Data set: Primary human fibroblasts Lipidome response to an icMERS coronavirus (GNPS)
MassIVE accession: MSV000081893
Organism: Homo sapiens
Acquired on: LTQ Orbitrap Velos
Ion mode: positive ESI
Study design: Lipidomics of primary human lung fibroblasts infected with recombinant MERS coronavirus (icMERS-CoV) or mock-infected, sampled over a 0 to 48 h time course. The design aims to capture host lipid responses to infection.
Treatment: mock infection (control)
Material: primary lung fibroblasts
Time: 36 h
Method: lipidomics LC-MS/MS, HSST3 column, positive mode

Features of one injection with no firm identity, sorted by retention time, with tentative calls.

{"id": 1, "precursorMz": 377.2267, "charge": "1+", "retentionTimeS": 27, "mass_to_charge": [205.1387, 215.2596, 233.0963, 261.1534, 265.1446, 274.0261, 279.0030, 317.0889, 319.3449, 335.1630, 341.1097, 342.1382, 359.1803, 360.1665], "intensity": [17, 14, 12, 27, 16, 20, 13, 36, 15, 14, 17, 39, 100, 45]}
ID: No confident match or formula.

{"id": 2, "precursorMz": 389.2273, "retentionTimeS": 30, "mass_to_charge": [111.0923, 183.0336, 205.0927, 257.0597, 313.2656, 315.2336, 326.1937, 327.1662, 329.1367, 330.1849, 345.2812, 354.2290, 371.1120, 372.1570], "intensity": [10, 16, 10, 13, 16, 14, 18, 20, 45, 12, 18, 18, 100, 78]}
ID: Low-mass fragments fit 111.0923 C6H11N2+.

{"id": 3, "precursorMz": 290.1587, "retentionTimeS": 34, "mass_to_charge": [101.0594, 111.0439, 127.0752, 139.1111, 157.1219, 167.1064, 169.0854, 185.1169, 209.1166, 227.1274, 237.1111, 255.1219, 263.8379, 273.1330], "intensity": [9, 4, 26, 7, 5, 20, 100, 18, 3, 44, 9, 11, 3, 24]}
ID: Ion C13H24NO6+, likely [M+NH4]+ of C13H20O6; structure open. (p = 0.90).
Structure candidates for C13H20O6 [M+NH4]+, most likely first: 6,8-dioxotridecanedioic acid, O=C(O)CCCCC(=O)CC(=O)CCCCC(=O)O, p=5% | CCC1CC(=O)OC(C)CC(=O)OC(C)CC(=O)O1, p=3% | CC(C)(CC(=O)CC(=O)CC(C)(C)C(=O)O)C(=O)O (in silico), p=3% | not listed, p=89%
Fragment ions: m/z 101.0594 C5H9O2+ | m/z 127.0752 C7H11O2+ | m/z 139.1111 C9H15O+ | m/z 157.1219 C9H17O2+ | m/z 167.1064 C10H15O2+ | m/z 169.0854 C9H13O3+ | m/z 185.1169 C10H17O3+ | m/z 227.1274 C12H19O4+ | m/z 237.1111 C13H17O4+ | m/z 255.1219 C13H19O5+ | m/z 273.1330 C13H21O6+

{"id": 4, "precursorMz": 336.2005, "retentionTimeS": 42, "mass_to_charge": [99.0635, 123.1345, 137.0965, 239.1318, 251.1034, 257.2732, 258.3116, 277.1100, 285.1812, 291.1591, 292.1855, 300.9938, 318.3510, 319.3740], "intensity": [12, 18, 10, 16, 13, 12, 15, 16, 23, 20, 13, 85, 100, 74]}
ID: Low-mass fragments fit 137.0965 C9H13O+.

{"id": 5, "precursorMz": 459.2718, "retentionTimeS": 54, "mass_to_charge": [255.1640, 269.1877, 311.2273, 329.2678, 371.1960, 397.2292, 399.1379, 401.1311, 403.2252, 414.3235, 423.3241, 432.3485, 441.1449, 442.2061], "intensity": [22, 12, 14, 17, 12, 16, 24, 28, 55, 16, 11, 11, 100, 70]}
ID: Tentative composition C25H40NaO6+. Some main peaks are unassigned, so the spectrum may be mixed.

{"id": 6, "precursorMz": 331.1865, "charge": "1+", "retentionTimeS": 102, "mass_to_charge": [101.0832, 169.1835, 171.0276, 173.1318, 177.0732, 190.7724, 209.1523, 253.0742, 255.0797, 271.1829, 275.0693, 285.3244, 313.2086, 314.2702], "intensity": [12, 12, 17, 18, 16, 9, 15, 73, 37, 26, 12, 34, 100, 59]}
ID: Ion formula C15H27N2O6+; adduct and structure open. This ion alone may not settle the call. Some main peaks are unassigned, so the spectrum may be mixed.

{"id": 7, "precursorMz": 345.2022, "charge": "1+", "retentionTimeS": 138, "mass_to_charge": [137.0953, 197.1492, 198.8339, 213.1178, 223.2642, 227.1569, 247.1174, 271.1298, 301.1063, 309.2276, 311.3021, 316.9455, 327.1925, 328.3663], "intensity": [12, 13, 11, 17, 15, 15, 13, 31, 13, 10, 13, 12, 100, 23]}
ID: Tentative formulas, best first: C16H29N2O6+ (33% of fragment height). Top candidate: [M+H]+ of C16H28N2O6. If C16H29N2O6+: fragments: 327.1925 C16H27N2O5+, 271.1298 C12H19N2O5+, 247.1174 C11H19O6+, 137.0953 C9H13O+. Losses from the precursor: H2O to 327.1925.

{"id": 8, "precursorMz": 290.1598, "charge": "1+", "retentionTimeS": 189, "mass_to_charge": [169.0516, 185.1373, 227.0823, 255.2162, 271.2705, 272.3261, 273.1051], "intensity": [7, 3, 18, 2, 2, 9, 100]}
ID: Ion formula C13H24NO6+; adduct and structure open. A better scan would help confirm this. Some main peaks are unassigned, so the spectrum may be mixed.
